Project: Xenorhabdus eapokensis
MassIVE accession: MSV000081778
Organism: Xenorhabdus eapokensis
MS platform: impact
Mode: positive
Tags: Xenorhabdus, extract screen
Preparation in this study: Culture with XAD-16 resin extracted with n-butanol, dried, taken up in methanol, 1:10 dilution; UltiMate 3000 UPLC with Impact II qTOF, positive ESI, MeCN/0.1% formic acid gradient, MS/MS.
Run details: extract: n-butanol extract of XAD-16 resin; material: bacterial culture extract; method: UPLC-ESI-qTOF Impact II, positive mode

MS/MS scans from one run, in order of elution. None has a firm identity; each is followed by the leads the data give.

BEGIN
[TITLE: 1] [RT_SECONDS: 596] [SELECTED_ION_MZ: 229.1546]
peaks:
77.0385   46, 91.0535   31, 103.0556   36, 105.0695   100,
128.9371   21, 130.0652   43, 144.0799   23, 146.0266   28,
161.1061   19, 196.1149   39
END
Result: Ranked ion formulas (unconfirmed): C11H21N2O3+ (score 0.37, explains 57%). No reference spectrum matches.

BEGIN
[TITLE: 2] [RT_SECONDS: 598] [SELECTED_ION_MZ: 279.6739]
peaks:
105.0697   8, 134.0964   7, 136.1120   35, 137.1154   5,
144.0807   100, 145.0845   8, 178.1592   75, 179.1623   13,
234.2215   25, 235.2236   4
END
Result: No formula scored well. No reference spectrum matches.

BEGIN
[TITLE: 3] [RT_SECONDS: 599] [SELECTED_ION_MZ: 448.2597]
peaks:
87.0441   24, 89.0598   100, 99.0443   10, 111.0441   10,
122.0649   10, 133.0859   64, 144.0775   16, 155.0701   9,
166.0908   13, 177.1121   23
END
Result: Fragments with one fitting formula: 89.0598 C4H9O2+, 87.0441 C4H7O2+. Often a marker: 89.0598 (polyethylene glycol unit); isomers are possible. No formula scored well. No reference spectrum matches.

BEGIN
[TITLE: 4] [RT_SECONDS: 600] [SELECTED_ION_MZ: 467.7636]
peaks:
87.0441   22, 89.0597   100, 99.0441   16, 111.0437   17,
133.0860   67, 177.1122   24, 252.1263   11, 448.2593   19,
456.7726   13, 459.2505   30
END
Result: Fragments with one fitting formula: 89.0597 C4H9O2+, 87.0441 C4H7O2+. Often a marker: 89.0597 (polyethylene glycol unit); isomers are possible. No formula scored well. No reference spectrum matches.

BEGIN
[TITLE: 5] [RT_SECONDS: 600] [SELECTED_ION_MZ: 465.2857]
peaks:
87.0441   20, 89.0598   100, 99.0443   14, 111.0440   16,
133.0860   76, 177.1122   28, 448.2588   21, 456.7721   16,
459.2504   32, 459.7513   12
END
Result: Mass differences fit NH3 to 448.2588. Fragments with one fitting formula: 89.0598 C4H9O2+, 87.0441 C4H7O2+. Often a marker: 89.0598 (polyethylene glycol unit); isomers are possible. No formula scored well. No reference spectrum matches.

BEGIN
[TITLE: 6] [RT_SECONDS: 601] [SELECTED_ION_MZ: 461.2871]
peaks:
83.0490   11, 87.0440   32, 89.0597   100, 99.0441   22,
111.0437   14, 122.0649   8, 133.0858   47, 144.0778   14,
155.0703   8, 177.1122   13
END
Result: Fragments with one fitting formula: 89.0597 C4H9O2+, 87.0440 C4H7O2+. Often a marker: 89.0597 (polyethylene glycol unit); isomers are possible. No formula scored well. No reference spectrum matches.

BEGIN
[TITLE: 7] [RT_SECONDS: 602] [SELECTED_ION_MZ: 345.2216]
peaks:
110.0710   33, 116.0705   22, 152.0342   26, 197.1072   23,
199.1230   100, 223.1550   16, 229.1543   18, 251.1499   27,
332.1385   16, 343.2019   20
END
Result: Fragments with one fitting formula: 116.0705 C5H10NO2+. No formula scored well. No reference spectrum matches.

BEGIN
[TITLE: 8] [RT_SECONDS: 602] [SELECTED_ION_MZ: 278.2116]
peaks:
79.0548   10 <C6H7+>, 91.0544   11 <C7H7+>, 105.0699   100 <C8H9+>, 106.0732   10,
130.0651   10 <C9H8N+>, 134.0963   31, 144.0806   20, 178.1589   18 <C12H20N+>,
234.2213   54 <C16H28N+ loss of CO2>, 261.1383   10
END
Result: Tentative composition C17H28NO2+. Confidence 0.67.
